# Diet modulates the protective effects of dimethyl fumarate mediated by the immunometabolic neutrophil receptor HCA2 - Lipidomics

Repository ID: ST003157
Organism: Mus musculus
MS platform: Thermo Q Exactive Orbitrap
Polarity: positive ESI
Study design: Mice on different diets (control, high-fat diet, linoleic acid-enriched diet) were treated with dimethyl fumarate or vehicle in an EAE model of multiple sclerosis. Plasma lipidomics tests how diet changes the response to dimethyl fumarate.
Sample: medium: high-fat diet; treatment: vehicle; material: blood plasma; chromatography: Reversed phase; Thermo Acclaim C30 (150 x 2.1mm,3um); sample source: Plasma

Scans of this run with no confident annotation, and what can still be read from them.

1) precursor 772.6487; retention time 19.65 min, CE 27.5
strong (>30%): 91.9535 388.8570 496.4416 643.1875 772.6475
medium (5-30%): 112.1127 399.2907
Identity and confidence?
Ion formula probably C47H88NaO6+. What was isolated is the M+1 isotope of that ion.

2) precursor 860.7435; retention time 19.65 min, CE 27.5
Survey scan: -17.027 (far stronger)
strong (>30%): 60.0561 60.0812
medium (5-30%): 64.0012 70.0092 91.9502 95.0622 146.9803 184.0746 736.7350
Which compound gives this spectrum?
A weak lead: PC O-42:1, C50H100NO7P, [M+H]+. What was isolated is the M+2 isotope of that ion. (p = 0.62)

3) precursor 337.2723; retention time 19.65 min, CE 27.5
strong (>30%): 67.0546 [C5H7+] 69.0702 [C5H9+] 81.0702 [C6H9+] 95.0859 [C7H11+] 337.2747 [precursor]
medium (5-30%): 55.0549 [C4H7+] 57.0341 [C3H5O+] 83.0858 [C6H11+] 88.9229 91.9522 93.0700 [C7H9+] 97.1018 [C7H13+] 109.1017 [C8H13+] 119.0858 [C9H11+] 123.1173 [C9H15+] 133.1017 [C10H13+] 206.2484
Identity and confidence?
Ion formula probably C21H37O3+. (p = 0.80)

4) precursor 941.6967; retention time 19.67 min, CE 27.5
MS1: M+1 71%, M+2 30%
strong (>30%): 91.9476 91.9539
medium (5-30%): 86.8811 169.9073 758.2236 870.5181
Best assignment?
Ion formula probably C59H98KO6+. This ion alone may not settle the call. Some main peaks are unassigned, so the spectrum may be mixed.

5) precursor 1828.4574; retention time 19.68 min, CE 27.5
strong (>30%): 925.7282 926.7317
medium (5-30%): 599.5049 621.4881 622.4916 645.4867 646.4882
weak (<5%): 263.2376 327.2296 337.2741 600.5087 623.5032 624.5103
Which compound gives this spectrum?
Composition C118H196NaO12+; not identified further. This ion alone may not settle the call. Some main peaks are unassigned, so the spectrum may be mixed.

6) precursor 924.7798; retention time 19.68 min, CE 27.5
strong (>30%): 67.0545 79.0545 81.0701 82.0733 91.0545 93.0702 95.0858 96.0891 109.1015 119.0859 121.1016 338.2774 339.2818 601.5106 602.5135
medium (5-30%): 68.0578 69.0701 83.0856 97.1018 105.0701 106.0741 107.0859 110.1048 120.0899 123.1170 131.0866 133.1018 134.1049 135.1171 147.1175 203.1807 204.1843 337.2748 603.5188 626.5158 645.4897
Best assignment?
Low-mass fragments fit 147.1175 C11H15+, 135.1171 C10H15+, 133.1018 C10H13+, 131.0866 C10H11+, 123.1170 C9H15+, 121.1016 C9H13+, 119.0859 C9H11+, 109.1015 C8H13+, 107.0859 C8H11+, 105.0701 C8H9+, 97.1018 C7H13+, 95.0858 C7H11+, 93.0702 C7H9+, 91.0545 C7H7+, 83.0856 C6H11+, 81.0701 C6H9+, 79.0545 C6H7+, 69.0701 C5H9+, 67.0545 C5H7+. Possible markers: 91.0545 (benzyl or tropylium).

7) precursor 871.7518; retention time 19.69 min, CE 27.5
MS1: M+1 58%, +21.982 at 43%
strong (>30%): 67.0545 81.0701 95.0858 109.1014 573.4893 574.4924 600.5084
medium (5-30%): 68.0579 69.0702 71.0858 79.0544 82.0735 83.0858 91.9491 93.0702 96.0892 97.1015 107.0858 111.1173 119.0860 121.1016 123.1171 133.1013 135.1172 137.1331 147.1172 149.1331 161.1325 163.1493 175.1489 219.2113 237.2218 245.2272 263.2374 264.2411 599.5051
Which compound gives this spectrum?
Ion formula probably C55H100NO6+. What was isolated is the M+1 isotope of that ion. (p = 0.90)

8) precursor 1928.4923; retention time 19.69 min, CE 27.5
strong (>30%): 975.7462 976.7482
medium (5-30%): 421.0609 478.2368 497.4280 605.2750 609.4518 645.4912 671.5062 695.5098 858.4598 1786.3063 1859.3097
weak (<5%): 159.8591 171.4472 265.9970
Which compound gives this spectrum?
Ion formula probably C126H200NaO12+. This ion alone may not settle the call. Some main peaks are unassigned, so the spectrum may be mixed.

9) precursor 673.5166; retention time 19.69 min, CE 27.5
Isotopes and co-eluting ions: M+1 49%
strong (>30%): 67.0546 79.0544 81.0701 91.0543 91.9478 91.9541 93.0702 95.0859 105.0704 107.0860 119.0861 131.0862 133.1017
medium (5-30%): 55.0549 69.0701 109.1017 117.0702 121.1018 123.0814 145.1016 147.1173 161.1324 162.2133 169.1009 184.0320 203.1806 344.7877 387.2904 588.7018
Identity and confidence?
Low-mass fragments fit 147.1173 C11H15+, 145.1016 C11H13+, 133.1017 C10H13+, 131.0862 C10H11+, 123.0814 C8H11O+, 121.1018 C9H13+, 119.0861 C9H11+, 117.0702 C9H9+, 109.1017 C8H13+, 107.0860 C8H11+, 105.0704 C8H9+, 95.0859 C7H11+, 93.0702 C7H9+, 91.0543 C7H7+, 81.0701 C6H9+, 79.0544 C6H7+, 69.0701 C5H9+, 67.0546 C5H7+, 55.0549 C4H7+. Possible markers: 91.0543 (benzyl or tropylium).

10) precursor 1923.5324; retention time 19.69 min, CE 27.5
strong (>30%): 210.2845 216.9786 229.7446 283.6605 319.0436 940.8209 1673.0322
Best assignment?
Ion formula probably C126H204NO12+. This ion alone may not settle the call. Some main peaks are unassigned, so the spectrum may be mixed.

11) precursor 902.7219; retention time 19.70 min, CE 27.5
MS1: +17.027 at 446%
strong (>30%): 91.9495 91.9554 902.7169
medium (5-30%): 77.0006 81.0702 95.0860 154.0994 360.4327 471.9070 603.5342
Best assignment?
Ion formula probably C56H97NNaO6+. This ion alone may not settle the call.

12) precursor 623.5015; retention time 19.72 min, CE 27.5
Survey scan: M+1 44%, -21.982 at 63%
strong (>30%): 67.0546 [C5H7+] 69.0702 [C5H9+] 79.0544 [C6H7+] 81.0702 [C6H9+] 83.0857 [C6H11+] 91.0545 [C7H7+] 93.0702 [C7H9+] 95.0859 [C7H11+] 105.0703 [C8H9+] 107.0859 [C8H11+] 109.1017 [C8H13+] 119.0860 [C9H11+] 121.1016 [C9H13+] 133.1017 [C10H13+] 337.2748 [C21H37O3+]
medium (5-30%): 55.0548 [C4H7+] 57.0705 [C4H9+] 91.9487 97.0655 [C6H9O+] 97.1019 [C7H13+] 117.0708 [C9H9+] 123.1173 [C9H15+] 131.0861 [C10H11+] 135.1173 [C10H15+] 137.1335 [C10H17+] 145.1022 [C11H13+] 147.1180 [C11H15+] 159.1174 [C12H15+] 161.1334 [C12H17+] 171.1177 [C13H15+] 175.1497 [C13H19+] 189.1652 [C14H21+] 203.1811 [C15H23+] 263.2382 [C18H31O+] 269.2282 [C20H29+] 623.5042 [precursor]
Which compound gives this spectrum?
Ion formula probably C41H67O4+.

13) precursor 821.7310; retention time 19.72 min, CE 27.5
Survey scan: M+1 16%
strong (>30%): 57.0704 [C4H9+] 67.0546 [C5H7+] 81.0702 [C6H9+] 83.0856 [C6H11+] 91.9499 95.0858 [C7H11+] 96.0893 109.1018 [C8H13+] 123.1173 [C9H15+] 183.1752 [C12H23O+] 520.4456 521.4481 [C32H59NO4+•] 522.4568 [C32H60NO4+] 523.4659 524.4684 [C32H62NO4+] 603.5286 [C34H71N2O6+] 604.5317 [C38H70NO4+]
medium (5-30%): 68.0578 69.0702 [C5H9+] 71.0858 [C5H11+] 72.0892 82.0735 84.0894 85.1014 [C6H13+] 93.0700 [C7H9+] 97.1015 [C7H13+] 98.1053 110.1053 121.1017 [C9H13+] 135.1173 [C10H15+] 136.1205 184.1783 266.2563 549.4784 [C34H63NO4+•] 576.4966 [C36H66NO4+] 602.5225
What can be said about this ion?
Ion formula probably C50H97N2O6+. This ion alone may not settle the call. (p = 0.84)

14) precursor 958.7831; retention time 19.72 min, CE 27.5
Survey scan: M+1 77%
strong (>30%): 67.0546 [C5H7+] 79.0545 [C6H7+] 81.0702 [C6H9+] 91.0546 [C7H7+] 91.9508 93.0702 [C7H9+] 95.0857 [C7H11+] 105.0704 [C8H9+] 107.0860 [C8H11+] 109.1016 [C8H13+] 119.0860 [C9H11+] 121.1017 [C9H13+] 131.0857 [C10H11+] 133.1018 [C10H13+] 147.1177 [C11H15+] 203.1801 [C15H23+] 337.2736 [C21H37O3+] 637.5179 [C42H69O4+]
medium (5-30%): 69.0704 [C5H9+] 97.0650 [C6H9O+] 97.1018 [C7H13+] 117.0705 [C9H9+] 123.1176 [C9H15+] 135.1172 [C10H15+] 145.1016 [C11H13+] 149.1330 [C11H17+] 161.1332 [C12H17+] 163.1496 [C12H19+] 171.1177 [C13H15+] 189.1650 [C14H21+] 199.1500 [C15H19+] 269.2262 [C20H29+] 482.2726 [C32H36NO3+] 556.6428 638.2920 857.7979 [C59H103NO2+•]
What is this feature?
Likely formula C62H100O6 ([M+NH4]+, ion C62H104NO6+). (p = 0.73)

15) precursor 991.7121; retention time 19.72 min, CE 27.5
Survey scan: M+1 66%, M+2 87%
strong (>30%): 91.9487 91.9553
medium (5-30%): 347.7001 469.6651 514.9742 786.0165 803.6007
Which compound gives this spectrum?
Ion formula probably C63H100KO6+. This ion alone may not settle the call. Some main peaks are unassigned, so the spectrum may be mixed.

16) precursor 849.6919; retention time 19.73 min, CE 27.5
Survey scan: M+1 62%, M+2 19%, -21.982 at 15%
strong (>30%): 849.6968 [precursor]
medium (5-30%): 81.0701 [C6H9+] 91.9507 95.0858 [C7H11+] 109.1019 [C8H13+] 123.1175 [C9H15+] 547.4737 569.4553 595.4700 599.5065 621.4880 [C39H66NaO4+]
weak (<5%): 67.0546 [C5H7+] 69.0701 [C5H9+] 71.0859 [C5H11+] 83.0859 [C6H11+] 85.1016 [C6H13+] 97.0651 [C6H9O+] 97.1014 [C7H13+] 111.1174 [C8H15+] 121.1017 [C9H13+] 135.1174 [C10H15+] 161.1324 [C12H17+] 211.2066 [C14H27O+] 247.9045 263.2386 [C18H31O+] 303.2321 449.7108 514.7200 573.4882 643.7283
Identity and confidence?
Ion formula probably C53H94NaO6+.
